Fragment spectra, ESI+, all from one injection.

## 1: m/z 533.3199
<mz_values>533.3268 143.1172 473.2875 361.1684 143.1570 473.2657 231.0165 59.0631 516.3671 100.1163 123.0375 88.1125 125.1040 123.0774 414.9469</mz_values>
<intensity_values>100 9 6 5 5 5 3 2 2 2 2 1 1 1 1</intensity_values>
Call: Best ion formula, uncertain: C29H50KO6+. Another ion of the same compound would help confirm this. It comes off at 5.1 min.

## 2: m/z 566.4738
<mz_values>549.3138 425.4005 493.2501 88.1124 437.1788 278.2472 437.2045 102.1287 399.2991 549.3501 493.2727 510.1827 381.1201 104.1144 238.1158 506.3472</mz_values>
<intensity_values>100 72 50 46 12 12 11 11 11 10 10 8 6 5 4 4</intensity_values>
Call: By mass alone: 102.1287 C6H16N+, 88.1124 C5H14N+. It comes off at 5.0 min.

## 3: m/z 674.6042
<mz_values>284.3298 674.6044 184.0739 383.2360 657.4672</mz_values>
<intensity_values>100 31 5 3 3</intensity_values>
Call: Tentative formulas, best first: C43H80NO4+ 0.44. It comes off at 4.6 min.

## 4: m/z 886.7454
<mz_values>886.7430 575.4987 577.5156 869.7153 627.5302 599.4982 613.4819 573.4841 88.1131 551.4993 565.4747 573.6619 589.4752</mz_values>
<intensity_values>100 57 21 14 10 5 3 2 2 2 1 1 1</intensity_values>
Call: Ion formula C55H100NO7+; adduct and structure open. It comes off at 9.8 min.

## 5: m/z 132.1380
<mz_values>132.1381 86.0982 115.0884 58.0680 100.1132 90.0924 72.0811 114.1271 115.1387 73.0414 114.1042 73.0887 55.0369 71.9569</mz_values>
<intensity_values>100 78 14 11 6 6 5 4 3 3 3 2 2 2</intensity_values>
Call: Best ion formula, uncertain: C7H18NO+. The call may need more than this one scan. Some main peaks are unassigned, so the spectrum may be mixed. It comes off at 5.2 min.

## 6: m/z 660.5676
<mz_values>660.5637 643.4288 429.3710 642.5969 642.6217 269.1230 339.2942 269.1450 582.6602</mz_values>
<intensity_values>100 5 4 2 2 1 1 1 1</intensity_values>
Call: Ion formula C40H79KNO3+; adduct and structure open. Another ion of the same compound would help confirm this. It comes off at 8.5 min.

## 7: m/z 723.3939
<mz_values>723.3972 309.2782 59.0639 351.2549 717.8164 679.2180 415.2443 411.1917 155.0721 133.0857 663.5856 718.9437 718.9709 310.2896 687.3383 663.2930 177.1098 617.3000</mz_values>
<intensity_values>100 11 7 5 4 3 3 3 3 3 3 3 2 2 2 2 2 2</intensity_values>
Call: No annotation. It comes off at 4.2 min.

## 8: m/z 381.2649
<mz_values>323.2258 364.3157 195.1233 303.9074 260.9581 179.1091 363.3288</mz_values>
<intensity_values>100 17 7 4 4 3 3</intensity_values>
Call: Tentative formulas, best first: C19H41O5S+ 0.40. It comes off at 3.2 min.

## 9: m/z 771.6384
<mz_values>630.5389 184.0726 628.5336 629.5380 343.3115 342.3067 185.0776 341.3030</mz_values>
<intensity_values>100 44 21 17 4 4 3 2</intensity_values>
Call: Tentatively the lipid SM 39:2;O2 (C44H87N2O6P, [M+H]+). Estimated probability 0.65. It comes off at 6.9 min.
Fragment ions: 184.0726 C5H15NO4P+

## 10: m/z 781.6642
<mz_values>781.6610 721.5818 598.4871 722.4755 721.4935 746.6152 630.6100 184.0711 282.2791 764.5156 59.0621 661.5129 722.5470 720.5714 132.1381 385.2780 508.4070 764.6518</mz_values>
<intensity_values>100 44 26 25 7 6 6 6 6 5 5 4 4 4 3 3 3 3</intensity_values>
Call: Best ion formula, uncertain: C46H89N2O7+. Another ion of the same compound would help confirm this. Estimated probability 0.88. It comes off at 8.4 min.
Fragment ions: 781.6610 precursor; 721.5818 C43H79NO7+•; 630.6100 C41H78N2O2+•; 282.2791 C18H36NO+; 132.1381 C7H18NO+

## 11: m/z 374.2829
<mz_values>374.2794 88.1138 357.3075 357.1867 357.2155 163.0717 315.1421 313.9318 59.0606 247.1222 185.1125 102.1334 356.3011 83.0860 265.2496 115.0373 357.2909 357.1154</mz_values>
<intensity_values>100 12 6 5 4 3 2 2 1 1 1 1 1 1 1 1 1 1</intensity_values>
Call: By mass alone: 83.0860 C6H11+, 59.0606 C2H7N2+. It comes off at 3.9 min.

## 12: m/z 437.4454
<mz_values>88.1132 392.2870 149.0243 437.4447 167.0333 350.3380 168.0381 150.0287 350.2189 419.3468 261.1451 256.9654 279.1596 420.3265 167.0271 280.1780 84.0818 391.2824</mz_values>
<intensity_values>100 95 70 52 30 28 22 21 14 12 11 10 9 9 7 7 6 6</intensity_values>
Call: By mass alone: 88.1132 C5H14N+, 84.0818 C5H10N+. It comes off at 8.5 min.

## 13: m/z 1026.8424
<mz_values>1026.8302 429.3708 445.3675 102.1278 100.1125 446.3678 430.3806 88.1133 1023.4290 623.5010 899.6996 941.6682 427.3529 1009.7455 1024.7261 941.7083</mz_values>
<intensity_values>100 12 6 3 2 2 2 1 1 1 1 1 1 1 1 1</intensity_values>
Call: By mass alone: 102.1278 C6H16N+, 100.1125 C6H14N+. It comes off at 9.8 min.

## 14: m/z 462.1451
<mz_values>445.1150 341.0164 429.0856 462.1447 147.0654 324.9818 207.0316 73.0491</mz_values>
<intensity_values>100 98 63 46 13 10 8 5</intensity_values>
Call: Likely siloxane background ion. Estimated probability 0.95. It comes off at 6.0 min.

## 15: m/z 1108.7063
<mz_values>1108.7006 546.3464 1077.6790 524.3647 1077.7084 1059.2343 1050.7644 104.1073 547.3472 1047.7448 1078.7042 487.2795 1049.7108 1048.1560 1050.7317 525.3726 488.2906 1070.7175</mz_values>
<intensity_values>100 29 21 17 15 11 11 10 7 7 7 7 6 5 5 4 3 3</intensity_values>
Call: Neutral losses: CH2O to 1078.7042. By mass alone: 104.1073 C5H14NO+. Possible markers: 104.1073 (choline). It comes off at 2.4 min.

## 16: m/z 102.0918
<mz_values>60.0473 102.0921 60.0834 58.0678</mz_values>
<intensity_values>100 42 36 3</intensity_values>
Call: Best ion formula, uncertain: C5H12NO+. It comes off at 3.1 min.

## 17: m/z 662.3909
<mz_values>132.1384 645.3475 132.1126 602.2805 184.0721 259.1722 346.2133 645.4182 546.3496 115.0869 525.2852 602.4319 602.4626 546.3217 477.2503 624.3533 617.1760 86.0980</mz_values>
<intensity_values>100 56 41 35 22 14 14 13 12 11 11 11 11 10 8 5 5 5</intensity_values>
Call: By mass alone: 132.1384 C7H18NO+, 132.1126 C5H14N3O+, 115.0869 C5H11N2O+. It comes off at 2.1 min.

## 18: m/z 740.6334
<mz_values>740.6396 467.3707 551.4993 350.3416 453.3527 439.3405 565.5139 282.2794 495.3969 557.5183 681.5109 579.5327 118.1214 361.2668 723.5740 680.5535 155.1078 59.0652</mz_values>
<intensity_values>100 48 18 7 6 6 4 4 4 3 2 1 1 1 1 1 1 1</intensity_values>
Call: Best ion formula, uncertain: C44H86NO7+. It comes off at 8.4 min.
Fragment ions: 740.6396 precursor; 551.4993 C35H67O4+; 467.3707 C28H51O5+; 439.3405 C26H47O5+; 350.3416 C23H44NO+; 282.2794 C18H36NO+

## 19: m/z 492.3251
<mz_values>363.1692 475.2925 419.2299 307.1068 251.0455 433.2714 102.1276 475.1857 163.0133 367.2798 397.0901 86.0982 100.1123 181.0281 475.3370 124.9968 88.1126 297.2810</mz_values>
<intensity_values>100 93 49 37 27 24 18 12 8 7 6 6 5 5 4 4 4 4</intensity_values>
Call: By mass alone: 102.1276 C6H16N+, 100.1123 C6H14N+. It comes off at 3.1 min.

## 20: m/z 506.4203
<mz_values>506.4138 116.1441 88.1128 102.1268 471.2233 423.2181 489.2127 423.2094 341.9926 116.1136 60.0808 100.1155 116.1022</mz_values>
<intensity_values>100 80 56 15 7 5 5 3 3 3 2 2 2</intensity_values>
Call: Tentative formulas, best first: C31H56NO4+ 0.53; C28H60NO4S+ 0.08. If C31H56NO4+: assigned ions: 116.1441 C7H18N+, 102.1268 C6H16N+, 88.1128 C5H14N+. It comes off at 9.0 min.

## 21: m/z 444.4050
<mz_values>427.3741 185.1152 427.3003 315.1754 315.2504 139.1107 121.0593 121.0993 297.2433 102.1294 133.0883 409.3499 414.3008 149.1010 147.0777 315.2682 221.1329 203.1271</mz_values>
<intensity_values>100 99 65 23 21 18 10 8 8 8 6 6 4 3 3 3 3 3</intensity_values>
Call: Best ion formula, uncertain: C26H54NO4+. The call may need more than this one scan. It comes off at 8.2 min.

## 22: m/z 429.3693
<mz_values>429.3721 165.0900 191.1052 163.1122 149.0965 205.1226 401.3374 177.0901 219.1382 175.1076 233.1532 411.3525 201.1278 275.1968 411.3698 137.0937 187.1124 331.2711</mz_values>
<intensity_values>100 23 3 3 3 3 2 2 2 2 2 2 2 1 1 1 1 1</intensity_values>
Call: Likely formula C29H48O2 ([M+H]+, ion C29H49O2+). Class: Prenol lipids. Estimated probability 0.70. It comes off at 6.5 min.
Fragment ions: 429.3721 precursor; 233.1532 C15H21O2+; 219.1382 C14H19O2+; 205.1226 C13H17O2+; 201.1278 C14H17O+; 191.1052 C12H15O2+; 187.1124 C13H15O+; 177.0901 C11H13O2+; 165.0900 C10H13O2+; 163.1122 C11H15O+; 149.0965 C10H13O+
Possible structures for C29H48O2 [M+H]+ (probability): 30% C=C(C)CCCC(C)CCCC(C)CCCC1(C)CCc2c(C)c(O)c(C)c(C)c2O1; 3% C=C(C)C(CCC(C)CCCC(C)C)CCC1(C)CCc2c(C)c(O)c(C)c(C)c2O1; 67% other

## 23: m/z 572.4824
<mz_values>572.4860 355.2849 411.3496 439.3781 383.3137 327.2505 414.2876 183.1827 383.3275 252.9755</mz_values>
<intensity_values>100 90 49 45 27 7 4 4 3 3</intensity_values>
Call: Likely formula C33H62O6 ([M+NH4]+, ion C33H66NO6+). Class: Glycerolipids. Estimated probability 0.92. It comes off at 7.2 min.
Fragment ions: 572.4860 precursor; 439.3781 C27H51O4+; 411.3496 C25H47O4+; 383.3137 C23H43O4+; 355.2849 C21H39O4+

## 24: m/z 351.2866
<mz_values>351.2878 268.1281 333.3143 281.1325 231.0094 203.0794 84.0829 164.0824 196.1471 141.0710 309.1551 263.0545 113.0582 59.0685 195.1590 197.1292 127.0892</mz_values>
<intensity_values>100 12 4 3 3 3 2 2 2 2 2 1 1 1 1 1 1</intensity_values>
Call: Best ion formula, uncertain: C20H40NaO3+. Another ion of the same compound would help confirm this. It comes off at 3.9 min.

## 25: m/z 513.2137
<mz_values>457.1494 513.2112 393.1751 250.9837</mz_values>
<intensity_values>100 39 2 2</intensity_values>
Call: Tentative formulas, best first: C25H37O9S+ 0.09. It comes off at 1.9 min.

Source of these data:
Species: Rattus norvegicus
This injection: treatment: untrained control; time: 4 week of age; sex: Male; strain: low capacity runner (LCR); method: RP LC-QTOF; material: plasma
Data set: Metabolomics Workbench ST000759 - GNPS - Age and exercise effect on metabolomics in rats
